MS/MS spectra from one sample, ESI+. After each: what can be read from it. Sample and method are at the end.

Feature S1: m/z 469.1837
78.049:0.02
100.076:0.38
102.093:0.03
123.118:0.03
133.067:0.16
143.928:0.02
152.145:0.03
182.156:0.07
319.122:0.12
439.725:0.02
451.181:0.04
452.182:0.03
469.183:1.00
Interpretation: Best ion formula, uncertain: C24H30NaO8+. Another ion of the same compound would help confirm this. Eluted at 246 s.

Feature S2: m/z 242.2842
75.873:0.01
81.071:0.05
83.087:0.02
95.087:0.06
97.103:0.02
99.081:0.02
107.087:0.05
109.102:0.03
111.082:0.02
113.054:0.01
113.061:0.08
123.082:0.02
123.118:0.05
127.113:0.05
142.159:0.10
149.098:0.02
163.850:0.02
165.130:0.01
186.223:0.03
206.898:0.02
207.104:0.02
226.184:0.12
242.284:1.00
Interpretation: Best ion formula, uncertain: C16H36N+. A better scan would help confirm this. Eluted at 251 s.

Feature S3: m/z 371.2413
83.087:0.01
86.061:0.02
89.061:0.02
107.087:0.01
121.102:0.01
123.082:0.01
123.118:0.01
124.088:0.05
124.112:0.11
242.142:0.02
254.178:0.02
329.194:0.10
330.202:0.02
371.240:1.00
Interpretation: Fragments with one fitting formula: 124.112 C8H14N+, 121.102 C9H13+. No confident formula. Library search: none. Eluted at 250 s.

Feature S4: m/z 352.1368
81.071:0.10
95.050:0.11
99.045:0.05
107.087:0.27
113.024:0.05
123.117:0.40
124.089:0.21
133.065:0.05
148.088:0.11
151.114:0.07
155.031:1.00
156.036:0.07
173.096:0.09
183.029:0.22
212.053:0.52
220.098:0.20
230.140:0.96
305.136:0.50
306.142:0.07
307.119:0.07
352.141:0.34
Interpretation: Fragments with one fitting formula: 123.117 C9H15+. Candidate ion formulas, none certain: C15H23NNaO7+ (score 0.18, explains 69%). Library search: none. Eluted at 246 s.

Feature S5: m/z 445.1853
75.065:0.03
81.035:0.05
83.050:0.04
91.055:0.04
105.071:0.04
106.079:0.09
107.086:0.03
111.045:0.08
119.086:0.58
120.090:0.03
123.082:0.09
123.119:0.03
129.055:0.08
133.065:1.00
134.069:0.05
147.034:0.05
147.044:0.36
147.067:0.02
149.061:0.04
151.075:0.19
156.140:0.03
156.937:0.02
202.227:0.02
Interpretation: Fragments with one fitting formula: 129.055 C6H9O3+, 119.086 C9H11+. No confident formula. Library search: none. Eluted at 250 s.

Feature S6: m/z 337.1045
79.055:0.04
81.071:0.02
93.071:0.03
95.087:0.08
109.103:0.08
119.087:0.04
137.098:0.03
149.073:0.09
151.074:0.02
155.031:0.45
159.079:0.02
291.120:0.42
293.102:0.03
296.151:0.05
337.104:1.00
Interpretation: Composition C18H18NaO5+; not identified further. Another ion of the same compound would help confirm this. Eluted at 247 s.

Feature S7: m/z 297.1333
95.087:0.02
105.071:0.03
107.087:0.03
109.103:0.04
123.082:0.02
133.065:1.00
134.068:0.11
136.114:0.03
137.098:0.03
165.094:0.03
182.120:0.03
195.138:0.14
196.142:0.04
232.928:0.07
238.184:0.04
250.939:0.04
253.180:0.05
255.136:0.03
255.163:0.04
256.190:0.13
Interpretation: Ion C15H21O6+, likely [M+H]+ of C15H20O6; structure open. A better scan would help confirm this. Eluted at 252 s.
Peak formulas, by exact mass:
195.138 = C12H19O2+ loss of C3H2O4
133.065 = C9H9O+ loss of C6H12O5

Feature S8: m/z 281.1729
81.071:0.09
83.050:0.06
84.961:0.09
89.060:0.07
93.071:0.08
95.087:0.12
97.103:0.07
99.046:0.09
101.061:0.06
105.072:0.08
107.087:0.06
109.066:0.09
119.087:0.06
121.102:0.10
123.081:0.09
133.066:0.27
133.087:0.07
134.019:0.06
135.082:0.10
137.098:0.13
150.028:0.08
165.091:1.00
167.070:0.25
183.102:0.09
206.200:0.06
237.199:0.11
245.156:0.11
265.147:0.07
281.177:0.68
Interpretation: Fragments with one fitting formula: 89.060 C4H9O2+. No confident formula. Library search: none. Eluted at 248 s.

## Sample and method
Organism: Homo sapiens
Instrument: Q Exactive
Preparation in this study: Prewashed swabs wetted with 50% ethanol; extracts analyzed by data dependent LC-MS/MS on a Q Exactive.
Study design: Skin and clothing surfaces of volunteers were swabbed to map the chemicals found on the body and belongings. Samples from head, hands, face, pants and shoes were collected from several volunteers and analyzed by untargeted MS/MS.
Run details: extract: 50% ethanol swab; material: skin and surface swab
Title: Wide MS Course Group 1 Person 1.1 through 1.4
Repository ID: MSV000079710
